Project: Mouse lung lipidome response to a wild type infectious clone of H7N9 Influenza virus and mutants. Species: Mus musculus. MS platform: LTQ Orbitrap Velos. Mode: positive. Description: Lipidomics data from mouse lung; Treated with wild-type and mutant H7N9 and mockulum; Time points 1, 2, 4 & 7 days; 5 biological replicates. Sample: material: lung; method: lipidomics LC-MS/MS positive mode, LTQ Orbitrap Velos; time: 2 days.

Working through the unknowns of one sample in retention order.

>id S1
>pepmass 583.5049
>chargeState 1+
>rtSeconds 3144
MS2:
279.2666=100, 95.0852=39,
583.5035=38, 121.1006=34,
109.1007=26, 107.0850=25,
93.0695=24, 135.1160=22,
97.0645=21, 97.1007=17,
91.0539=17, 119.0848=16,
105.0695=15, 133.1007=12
Best ion formula, uncertain: C39H67O3+. Estimated probability 0.51.
Peak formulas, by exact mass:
583.5035: C39H67O3+ precursor
279.2666: C19H35O+
135.1160: C10H15+
133.1007: C10H13+
121.1006: C9H13+
119.0848: C9H11+
109.1007: C8H13+
107.0850: C8H11+
105.0695: C8H9+
97.1007: C7H13+
97.0645: C6H9O+
95.0852: C7H11+
93.0695: C7H9+
91.0539: C7H7+

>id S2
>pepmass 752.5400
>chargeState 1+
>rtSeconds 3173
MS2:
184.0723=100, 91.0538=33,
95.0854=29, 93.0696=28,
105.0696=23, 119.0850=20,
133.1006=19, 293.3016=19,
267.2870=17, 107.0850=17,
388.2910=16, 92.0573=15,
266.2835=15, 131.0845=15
Low-mass fragments fit 133.1006 C10H13+, 131.0845 C10H11+, 119.0850 C9H11+, 107.0850 C8H11+, 105.0696 C8H9+, 95.0854 C7H11+, 93.0696 C7H9+, 91.0538 C7H7+. Commonly read as 91.0538 (benzyl or tropylium), though other structures fit.

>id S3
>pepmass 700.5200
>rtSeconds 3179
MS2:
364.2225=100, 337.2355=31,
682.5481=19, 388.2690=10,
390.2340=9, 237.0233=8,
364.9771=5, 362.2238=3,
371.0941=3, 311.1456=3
The ion is C39H75NO7P+. Class: Glycerophospholipids. This scan alone may not settle the call. Estimated probability 0.97.
Peak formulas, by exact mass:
364.2225: C17H35NO5P+
337.2355: C20H33O4+

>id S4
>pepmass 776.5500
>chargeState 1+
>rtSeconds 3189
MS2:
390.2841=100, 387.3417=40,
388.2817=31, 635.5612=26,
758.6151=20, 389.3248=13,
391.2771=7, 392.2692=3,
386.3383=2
Best ion formula, uncertain: C45H79NO7P+. This scan alone may not settle the call.

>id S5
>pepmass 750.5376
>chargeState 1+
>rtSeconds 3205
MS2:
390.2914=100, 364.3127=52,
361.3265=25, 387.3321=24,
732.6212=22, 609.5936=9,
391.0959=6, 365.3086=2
Best ion formula, uncertain: C43H77NO7P+. This scan alone may not settle the call. Estimated probability 0.76.

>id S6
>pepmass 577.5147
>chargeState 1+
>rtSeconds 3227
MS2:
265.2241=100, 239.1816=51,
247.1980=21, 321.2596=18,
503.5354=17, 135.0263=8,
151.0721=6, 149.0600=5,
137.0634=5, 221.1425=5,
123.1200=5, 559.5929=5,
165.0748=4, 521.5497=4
The ion is C37H69O4+. This scan alone may not settle the call.

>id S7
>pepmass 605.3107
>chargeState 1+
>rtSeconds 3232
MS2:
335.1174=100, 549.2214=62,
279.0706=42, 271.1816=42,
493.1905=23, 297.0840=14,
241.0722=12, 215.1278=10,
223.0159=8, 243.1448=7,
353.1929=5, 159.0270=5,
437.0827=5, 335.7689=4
The ion is C33H51O6P2+. This scan alone may not settle the call.

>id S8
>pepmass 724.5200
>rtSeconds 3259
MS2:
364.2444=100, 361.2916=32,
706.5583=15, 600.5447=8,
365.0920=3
Best ion formula, uncertain: C41H75NO7P+. This scan alone may not settle the call.

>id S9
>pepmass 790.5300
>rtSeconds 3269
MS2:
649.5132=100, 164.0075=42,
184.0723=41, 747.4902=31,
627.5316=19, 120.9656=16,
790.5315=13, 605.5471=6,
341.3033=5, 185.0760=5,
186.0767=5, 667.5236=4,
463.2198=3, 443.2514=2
Best ion formula, uncertain: C43H78NNaO8P+. This scan alone may not settle the call. Estimated probability 0.80.
Peak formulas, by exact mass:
790.5315: C43H78NNaO8P+ precursor
747.4902: C41H73NaO8P+ loss of C2H5N
649.5132: C41H70NaO4+ loss of C2H8NO4P
341.3033: C21H41O3+
164.0075: C2H8NNaO4P+

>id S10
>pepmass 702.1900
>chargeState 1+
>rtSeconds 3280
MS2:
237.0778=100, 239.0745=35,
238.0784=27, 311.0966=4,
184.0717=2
No confident match or formula.

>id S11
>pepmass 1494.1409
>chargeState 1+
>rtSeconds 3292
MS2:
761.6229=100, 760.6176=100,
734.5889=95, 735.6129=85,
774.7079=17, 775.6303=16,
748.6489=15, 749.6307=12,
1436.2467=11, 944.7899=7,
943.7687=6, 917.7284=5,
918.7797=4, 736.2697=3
Best ion formula, uncertain: C80H164N2NaO16P2+. Another ion of the same compound would help confirm this. Some main peaks are unassigned, so the spectrum may be mixed.

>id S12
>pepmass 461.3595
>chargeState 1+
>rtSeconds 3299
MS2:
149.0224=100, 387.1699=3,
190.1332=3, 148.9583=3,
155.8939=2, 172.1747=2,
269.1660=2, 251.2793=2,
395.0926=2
Best ion formula, uncertain: C29H49O4+. Estimated probability 0.61.
Structure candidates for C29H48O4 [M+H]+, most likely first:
16% 1-O-decyl 2-O-undecyl benzene-1,2-dicarboxylate, CCCCCCCCCCCOC(=O)c1ccccc1C(=O)OCCCCCCCCCC
5% 1-O-decyl 2-O-(9-methyldecyl) benzene-1,2-dicarboxylate, CCCCCCCCCCOC(=O)c1ccccc1C(=O)OCCCCCCCCC(C)C
4% CCCCCCCCCCCCCCOC(=O)c1ccccc1C(=O)OC(C)CCC(C)C
3% 2-O-(8-methylnonyl) 1-O-undecyl benzene-1,2-dicarboxylate, CCCCCCCCCCCOC(=O)c1ccccc1C(=O)OCCCCCCCC(C)C
3% 1-O-butyl 2-O-heptadecyl benzene-1,2-dicarboxylate, CCCCCCCCCCCCCCCCCOC(=O)c1ccccc1C(=O)OCCCC
69% something else
Peak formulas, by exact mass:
149.0224: C8H5O3+

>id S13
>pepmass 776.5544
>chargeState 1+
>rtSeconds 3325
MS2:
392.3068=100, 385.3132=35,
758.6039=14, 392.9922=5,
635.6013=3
The ion is C45H79NO7P+. Class: Glycerophospholipids. This scan alone may not settle the call. Estimated probability 0.98.

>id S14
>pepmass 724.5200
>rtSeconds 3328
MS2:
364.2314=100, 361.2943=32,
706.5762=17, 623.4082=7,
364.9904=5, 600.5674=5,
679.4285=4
Best ion formula, uncertain: C41H75NO7P+. This scan alone may not settle the call.

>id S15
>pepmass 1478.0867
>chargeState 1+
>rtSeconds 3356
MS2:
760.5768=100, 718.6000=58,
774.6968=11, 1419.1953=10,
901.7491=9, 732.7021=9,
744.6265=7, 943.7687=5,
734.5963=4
Best ion formula, uncertain: C82H156N2NaO14P2+. Another ion of the same compound would help confirm this. Some main peaks are unassigned, so the spectrum may be mixed.

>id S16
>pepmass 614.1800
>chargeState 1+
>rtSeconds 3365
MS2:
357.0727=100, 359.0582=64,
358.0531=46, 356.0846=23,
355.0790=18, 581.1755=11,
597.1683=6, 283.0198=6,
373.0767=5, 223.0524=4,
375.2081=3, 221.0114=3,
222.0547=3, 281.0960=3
Formula candidates: C34H32NO8S+, score 0.11.

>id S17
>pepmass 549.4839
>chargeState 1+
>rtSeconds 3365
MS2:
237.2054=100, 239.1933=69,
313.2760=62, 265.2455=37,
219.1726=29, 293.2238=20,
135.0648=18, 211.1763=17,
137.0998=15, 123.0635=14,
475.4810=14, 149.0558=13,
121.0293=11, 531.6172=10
The ion is C35H65O4+. This scan alone may not settle the call.

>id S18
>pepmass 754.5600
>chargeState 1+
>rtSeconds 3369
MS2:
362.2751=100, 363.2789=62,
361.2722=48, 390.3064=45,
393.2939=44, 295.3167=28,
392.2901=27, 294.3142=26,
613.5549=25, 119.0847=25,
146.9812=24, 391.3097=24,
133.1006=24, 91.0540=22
Low-mass fragments fit 133.1006 C10H13+, 119.0847 C9H11+, 91.0540 C7H7+. Commonly read as 91.0540 (benzyl or tropylium), though other structures fit.

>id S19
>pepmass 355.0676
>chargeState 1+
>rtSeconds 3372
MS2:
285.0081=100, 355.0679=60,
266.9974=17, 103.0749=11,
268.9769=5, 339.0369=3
Reads as siloxane background ion. Estimated probability 0.95.

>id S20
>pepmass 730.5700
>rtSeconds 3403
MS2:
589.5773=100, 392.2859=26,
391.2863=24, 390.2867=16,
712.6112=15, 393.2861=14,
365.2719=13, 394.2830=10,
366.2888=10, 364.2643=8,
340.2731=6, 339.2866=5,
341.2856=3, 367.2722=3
Best ion formula, uncertain: C41H81NO7P+. Class: Glycerophospholipids. Estimated probability 0.78.
Peak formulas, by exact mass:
393.2861: C23H39NO4+•
391.2863: C27H37NO+•
339.2866: C21H39O3+

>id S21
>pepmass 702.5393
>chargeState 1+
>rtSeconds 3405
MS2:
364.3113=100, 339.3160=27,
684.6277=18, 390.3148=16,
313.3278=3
C39H77NO7P+; most likely C39H76NO7P as [M+H]+. No structure assigned. Class: Glycerophospholipids. This scan alone may not settle the call. Estimated probability 0.92.

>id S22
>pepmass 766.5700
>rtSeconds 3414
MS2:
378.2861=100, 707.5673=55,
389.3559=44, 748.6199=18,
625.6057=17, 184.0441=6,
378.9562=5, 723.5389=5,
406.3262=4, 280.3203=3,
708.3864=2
Best ion formula, uncertain: C44H81NO7P+.

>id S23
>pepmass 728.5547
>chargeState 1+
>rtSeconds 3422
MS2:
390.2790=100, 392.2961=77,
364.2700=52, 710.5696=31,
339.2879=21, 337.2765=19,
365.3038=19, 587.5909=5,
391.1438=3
The ion is C41H79NO7P+.

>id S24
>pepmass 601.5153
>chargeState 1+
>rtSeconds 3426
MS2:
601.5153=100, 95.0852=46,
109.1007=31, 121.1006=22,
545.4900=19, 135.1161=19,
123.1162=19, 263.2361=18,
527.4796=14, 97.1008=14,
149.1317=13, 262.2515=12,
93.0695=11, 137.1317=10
C39H69O4+; most likely C39H70O5 as [M+H-H2O]+. No structure assigned. Estimated probability 0.85.
Peak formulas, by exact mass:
601.5153: C39H69O4+ precursor
545.4900: C36H65O3+ loss of C3H4O
527.4796: C36H63O2+ loss of C3H6O2
263.2361: C18H31O+
149.1317: C11H17+
137.1317: C10H17+
135.1161: C10H15+
123.1162: C9H15+
121.1006: C9H13+
109.1007: C8H13+
97.1008: C7H13+
95.0852: C7H11+
93.0695: C7H9+

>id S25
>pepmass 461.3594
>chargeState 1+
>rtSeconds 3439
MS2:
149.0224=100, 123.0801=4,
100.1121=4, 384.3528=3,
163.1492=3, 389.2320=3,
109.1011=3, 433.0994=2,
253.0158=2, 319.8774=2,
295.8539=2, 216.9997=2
Best ion formula, uncertain: C29H49O4+. Class: Benzene and substituted derivatives. Estimated probability 0.77.
Structure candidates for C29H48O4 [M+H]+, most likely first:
13% 1-O-decyl 2-O-undecyl benzene-1,2-dicarboxylate, CCCCCCCCCCCOC(=O)c1ccccc1C(=O)OCCCCCCCCCC
6% 1-O-decyl 2-O-(9-methyldecyl) benzene-1,2-dicarboxylate, CCCCCCCCCCOC(=O)c1ccccc1C(=O)OCCCCCCCCC(C)C
4% 1-O-hexadecyl 2-O-(3-methylbutyl) benzene-1,2-dicarboxylate, CCCCCCCCCCCCCCCCOC(=O)c1ccccc1C(=O)OCCC(C)C
4% 2-O-(8-methylnonyl) 1-O-undecyl benzene-1,2-dicarboxylate, CCCCCCCCCCCOC(=O)c1ccccc1C(=O)OCCCCCCCC(C)C
3% 2-O-hexan-3-yl 1-O-pentadecyl benzene-1,2-dicarboxylate, CCCCCCCCCCCCCCCOC(=O)c1ccccc1C(=O)OC(CC)CCC
70% something else
Peak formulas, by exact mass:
149.0224: C8H5O3+
123.0801: C8H11O+

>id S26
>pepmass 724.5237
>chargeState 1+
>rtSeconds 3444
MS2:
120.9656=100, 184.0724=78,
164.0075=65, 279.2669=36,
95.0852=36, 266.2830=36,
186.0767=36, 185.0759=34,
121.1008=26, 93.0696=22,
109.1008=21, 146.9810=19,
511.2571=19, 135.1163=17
Best ion formula, uncertain: C41H75NO7P+. This scan alone may not settle the call. Estimated probability 0.75.
Peak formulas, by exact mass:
279.2669: C19H35O+
266.2830: C18H36N+
184.0724: C5H15NO4P+
135.1163: C10H15+
121.1008: C9H13+
109.1008: C8H13+
95.0852: C7H11+
93.0696: C7H9+

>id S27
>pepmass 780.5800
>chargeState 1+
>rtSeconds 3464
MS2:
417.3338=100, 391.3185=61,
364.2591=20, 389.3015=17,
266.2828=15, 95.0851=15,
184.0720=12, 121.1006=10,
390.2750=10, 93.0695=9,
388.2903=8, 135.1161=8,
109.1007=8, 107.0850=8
Low-mass fragments fit 135.1161 C10H15+, 121.1006 C9H13+, 109.1007 C8H13+, 107.0850 C8H11+, 95.0851 C7H11+, 93.0695 C7H9+.

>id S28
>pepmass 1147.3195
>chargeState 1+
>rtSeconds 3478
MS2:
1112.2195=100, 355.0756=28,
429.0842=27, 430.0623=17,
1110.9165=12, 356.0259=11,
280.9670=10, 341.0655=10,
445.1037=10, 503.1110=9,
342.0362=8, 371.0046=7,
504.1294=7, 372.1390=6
Best ion formula, uncertain: C54H60NaO26+. Some main peaks are unassigned, so the spectrum may be mixed.

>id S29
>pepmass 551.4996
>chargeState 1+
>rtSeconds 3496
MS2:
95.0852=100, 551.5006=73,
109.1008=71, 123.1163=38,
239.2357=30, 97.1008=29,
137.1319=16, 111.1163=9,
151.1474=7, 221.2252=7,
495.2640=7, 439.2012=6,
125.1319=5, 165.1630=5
The ion is C35H67O4+. Class: Glycerolipids. Estimated probability 1.00.
Peak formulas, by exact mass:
551.5006: C35H67O4+ precursor
239.2357: C16H31O+
221.2252: C16H29+
165.1630: C12H21+
151.1474: C11H19+
137.1319: C10H17+
125.1319: C9H17+
123.1163: C9H15+
111.1163: C8H15+
109.1008: C8H13+
97.1008: C7H13+
95.0852: C7H11+
